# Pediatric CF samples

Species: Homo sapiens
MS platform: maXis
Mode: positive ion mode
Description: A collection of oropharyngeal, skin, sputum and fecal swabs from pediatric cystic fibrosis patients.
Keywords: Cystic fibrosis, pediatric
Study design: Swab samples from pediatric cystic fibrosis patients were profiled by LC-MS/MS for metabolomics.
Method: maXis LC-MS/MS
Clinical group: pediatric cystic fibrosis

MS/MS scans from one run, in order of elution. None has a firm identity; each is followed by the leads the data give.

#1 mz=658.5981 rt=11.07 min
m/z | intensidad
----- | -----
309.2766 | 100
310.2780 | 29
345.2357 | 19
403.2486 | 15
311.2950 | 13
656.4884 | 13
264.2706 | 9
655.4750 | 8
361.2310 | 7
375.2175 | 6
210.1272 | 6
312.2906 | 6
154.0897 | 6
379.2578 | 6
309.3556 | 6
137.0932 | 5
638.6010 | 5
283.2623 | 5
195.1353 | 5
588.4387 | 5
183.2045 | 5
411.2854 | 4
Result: Ranked ion formulas (unconfirmed): C39H80NO6+ (score 0.13, explains 28%).

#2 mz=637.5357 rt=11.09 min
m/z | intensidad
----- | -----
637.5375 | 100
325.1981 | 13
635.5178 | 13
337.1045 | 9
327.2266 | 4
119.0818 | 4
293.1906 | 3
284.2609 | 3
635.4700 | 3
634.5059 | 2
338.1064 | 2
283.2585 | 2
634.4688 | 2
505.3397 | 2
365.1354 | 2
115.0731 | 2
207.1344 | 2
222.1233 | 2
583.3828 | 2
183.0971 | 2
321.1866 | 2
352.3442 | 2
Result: Ion formula probably C39H73O6+. A better scan would help confirm this.

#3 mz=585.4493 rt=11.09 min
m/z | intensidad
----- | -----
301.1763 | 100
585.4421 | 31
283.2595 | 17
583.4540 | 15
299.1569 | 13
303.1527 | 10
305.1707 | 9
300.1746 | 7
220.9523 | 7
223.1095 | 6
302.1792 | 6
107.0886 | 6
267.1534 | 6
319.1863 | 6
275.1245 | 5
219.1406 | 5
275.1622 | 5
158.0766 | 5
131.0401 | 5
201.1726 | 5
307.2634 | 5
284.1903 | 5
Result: Ion formula probably C37H61O5+. A better scan would help confirm this. Some main peaks are unassigned, so the spectrum may be mixed.

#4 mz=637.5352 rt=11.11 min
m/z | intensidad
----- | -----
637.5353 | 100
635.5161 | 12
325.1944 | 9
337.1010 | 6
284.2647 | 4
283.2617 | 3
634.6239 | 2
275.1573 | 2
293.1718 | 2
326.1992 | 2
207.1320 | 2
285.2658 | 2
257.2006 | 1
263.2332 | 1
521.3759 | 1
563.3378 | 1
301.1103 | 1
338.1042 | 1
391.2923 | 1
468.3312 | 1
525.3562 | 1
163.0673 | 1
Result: Ion formula probably C39H73O6+. A better scan would help confirm this.

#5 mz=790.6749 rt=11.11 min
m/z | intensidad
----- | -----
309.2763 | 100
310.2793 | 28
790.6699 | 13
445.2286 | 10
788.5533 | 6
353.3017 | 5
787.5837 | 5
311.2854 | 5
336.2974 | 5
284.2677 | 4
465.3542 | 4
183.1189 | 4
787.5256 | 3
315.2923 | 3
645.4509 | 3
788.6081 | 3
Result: Likely formula C45H88O9 ([M+NH4]+, ion C45H92NO9+). A better scan would help confirm this.
Possible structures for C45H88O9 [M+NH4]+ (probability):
  CCCCCCCCC=CCCCCCCCC(=O)OCCOCCOCCOCCOCCOCCOCCOCCCCCCCCCCCCC (in silico), p=15%
  something else, p=85%

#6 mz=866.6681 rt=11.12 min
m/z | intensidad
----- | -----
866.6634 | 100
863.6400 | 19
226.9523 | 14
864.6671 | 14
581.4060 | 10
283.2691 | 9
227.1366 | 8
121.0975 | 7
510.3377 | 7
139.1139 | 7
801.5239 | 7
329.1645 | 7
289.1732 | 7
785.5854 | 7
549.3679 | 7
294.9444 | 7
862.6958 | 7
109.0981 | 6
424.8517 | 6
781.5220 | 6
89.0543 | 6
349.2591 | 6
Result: Ion formula probably C48H93NNaO10+. Another ion of the same compound would help confirm this.

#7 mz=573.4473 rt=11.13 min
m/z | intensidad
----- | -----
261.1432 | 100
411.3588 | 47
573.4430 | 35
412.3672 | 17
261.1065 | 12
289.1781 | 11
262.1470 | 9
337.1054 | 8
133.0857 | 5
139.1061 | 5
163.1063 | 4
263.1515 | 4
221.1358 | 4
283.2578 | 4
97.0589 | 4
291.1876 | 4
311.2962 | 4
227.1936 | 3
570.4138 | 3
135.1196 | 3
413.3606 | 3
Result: Ion formula probably C36H61O5+. A better scan would help confirm this. Some main peaks are unassigned, so the spectrum may be mixed.

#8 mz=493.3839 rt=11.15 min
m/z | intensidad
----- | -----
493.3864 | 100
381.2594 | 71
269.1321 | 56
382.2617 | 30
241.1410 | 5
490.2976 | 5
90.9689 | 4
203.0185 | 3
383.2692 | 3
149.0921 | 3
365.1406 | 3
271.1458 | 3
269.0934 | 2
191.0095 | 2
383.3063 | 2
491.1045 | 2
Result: Ion formula probably C28H54NaO5+. A better scan would help confirm this.

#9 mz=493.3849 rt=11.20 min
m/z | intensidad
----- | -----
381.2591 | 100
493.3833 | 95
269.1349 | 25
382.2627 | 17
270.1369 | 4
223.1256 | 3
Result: Assigned ions: 381.2591 C20H38NaO5+, 269.1349 C12H22NaO5+. Likely formula C28H54O5 ([M+Na]+, ion C28H54NaO5+).
Possible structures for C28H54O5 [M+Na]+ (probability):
  2-ethylhexyl 6-[6-(2-ethylhexoxy)-6-oxohexoxy]hexanoate, CCCCC(CC)COC(=O)CCCCCOCCCCCC(=O)OCC(CC)CCCC, p=21%
  CCCCC(CC)COC(=O)CC(OCC(CC)CCCC)C(=O)OCC(CC)CCCC (in silico), p=3%
  something else, p=76%

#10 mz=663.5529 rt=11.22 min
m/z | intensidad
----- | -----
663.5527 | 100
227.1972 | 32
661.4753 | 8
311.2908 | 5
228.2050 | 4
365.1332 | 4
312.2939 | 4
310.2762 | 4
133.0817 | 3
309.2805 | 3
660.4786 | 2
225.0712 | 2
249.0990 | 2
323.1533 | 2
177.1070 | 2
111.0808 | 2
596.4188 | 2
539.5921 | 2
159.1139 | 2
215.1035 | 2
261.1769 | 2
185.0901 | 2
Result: Ion formula probably C41H75O6+. A better scan would help confirm this.

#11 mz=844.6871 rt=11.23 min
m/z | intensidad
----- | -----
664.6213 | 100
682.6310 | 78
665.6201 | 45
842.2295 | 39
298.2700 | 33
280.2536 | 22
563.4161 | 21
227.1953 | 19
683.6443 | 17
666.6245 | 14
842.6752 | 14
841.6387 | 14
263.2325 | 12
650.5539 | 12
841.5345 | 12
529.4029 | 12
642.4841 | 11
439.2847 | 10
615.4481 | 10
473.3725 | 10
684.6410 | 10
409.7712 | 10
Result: Ion formula probably C48H94NO10+.

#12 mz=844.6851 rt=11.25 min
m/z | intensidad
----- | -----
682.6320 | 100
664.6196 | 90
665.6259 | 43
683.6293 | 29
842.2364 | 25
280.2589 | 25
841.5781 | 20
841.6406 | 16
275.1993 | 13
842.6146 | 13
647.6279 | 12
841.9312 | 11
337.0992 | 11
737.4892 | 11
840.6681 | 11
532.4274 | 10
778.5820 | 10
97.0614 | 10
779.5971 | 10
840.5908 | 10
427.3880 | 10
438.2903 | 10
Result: Neutral losses: C6H10O5 to 682.6320, C6H12O6 to 664.6196. Likely formula C48H93NO10 ([M+H]+, ion C48H94NO10+). Class: Sphingolipids.

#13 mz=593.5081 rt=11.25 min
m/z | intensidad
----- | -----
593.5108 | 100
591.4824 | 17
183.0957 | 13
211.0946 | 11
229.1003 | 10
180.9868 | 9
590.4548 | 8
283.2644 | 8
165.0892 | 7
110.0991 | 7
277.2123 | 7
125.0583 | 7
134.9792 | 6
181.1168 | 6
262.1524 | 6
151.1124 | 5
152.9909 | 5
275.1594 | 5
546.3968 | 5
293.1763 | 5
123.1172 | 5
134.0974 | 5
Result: Ion formula probably C35H70NaO5+. Another ion of the same compound would help confirm this.

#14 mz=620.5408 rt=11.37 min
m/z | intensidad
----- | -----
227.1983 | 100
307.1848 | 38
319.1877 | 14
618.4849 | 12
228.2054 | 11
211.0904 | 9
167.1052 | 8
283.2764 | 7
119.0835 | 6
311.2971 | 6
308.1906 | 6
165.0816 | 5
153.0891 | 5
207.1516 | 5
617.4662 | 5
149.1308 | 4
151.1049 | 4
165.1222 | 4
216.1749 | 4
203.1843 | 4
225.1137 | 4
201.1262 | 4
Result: Ion formula probably C35H74NO7+. A better scan would help confirm this. Some main peaks are unassigned, so the spectrum may be mixed.

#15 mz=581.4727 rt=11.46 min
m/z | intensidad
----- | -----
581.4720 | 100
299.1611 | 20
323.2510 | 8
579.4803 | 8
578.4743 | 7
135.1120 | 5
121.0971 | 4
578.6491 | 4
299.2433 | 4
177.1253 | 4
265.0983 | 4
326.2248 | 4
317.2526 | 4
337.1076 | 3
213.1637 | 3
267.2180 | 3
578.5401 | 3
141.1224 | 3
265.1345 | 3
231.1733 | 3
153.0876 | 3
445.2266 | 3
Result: Ion formula probably C33H66NaO6+. Another ion of the same compound would help confirm this.

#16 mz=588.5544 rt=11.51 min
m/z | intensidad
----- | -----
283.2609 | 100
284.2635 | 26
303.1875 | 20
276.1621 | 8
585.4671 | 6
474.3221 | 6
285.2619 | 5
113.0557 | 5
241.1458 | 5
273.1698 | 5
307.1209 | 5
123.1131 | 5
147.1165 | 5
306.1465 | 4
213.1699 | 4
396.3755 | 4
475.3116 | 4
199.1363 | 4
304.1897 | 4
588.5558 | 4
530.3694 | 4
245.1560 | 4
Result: Likely formula C35H70O5 ([M+NH4]+, ion C35H74NO5+). A better scan would help confirm this.
Possible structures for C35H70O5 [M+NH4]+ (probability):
  2-[2-(2-tridecoxyethoxy)ethoxy]ethyl hexadecanoate, CCCCCCCCCCCCCCCC(=O)OCCOCCOCCOCCCCCCCCCCCCC, p=42%
  something else, p=58%

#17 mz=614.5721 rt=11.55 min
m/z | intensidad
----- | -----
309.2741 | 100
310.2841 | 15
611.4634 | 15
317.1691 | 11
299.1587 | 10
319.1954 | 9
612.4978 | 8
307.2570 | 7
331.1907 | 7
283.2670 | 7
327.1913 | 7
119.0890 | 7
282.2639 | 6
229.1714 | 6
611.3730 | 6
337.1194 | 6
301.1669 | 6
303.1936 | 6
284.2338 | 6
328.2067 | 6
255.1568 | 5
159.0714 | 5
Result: Ion formula probably C37H76NO5+. A better scan would help confirm this. Some main peaks are unassigned, so the spectrum may be mixed.

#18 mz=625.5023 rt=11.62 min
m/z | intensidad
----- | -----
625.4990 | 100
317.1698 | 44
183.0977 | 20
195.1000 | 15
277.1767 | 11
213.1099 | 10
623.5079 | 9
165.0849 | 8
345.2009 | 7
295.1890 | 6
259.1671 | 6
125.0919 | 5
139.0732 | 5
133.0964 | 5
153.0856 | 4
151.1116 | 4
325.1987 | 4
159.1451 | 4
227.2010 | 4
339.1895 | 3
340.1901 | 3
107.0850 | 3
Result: Fragments with one fitting formula: 151.1116 C10H15O+, 133.0964 C5H13N2O2+, 107.0850 C8H11+.

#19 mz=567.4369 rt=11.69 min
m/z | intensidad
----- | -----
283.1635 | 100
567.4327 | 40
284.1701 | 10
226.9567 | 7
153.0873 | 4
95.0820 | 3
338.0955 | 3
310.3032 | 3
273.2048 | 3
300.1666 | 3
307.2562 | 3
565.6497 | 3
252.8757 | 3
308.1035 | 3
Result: Ion formula probably C37H59O4+. A better scan would help confirm this. Some main peaks are unassigned, so the spectrum may be mixed.

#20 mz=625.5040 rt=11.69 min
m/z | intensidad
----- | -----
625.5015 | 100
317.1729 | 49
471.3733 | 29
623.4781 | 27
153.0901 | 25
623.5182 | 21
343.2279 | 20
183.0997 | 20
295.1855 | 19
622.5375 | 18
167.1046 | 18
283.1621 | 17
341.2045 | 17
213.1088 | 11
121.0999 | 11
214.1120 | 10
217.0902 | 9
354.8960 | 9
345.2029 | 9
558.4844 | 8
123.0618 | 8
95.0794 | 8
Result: No annotation.

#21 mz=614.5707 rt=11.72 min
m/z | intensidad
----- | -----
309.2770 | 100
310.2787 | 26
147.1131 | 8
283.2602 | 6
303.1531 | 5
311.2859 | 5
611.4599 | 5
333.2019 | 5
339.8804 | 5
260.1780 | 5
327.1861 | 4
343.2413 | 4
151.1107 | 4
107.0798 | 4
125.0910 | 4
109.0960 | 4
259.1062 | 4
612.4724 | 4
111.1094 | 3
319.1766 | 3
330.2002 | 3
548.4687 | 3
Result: Fragment formulas: 309.2770 C20H37O2+, 151.1107 C10H15O+. Ion formula probably C37H76NO5+.

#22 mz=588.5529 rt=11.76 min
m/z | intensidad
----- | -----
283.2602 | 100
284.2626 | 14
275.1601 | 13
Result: Ion formula probably C35H74NO5+. A better scan would help confirm this. Some main peaks are unassigned, so the spectrum may be mixed.
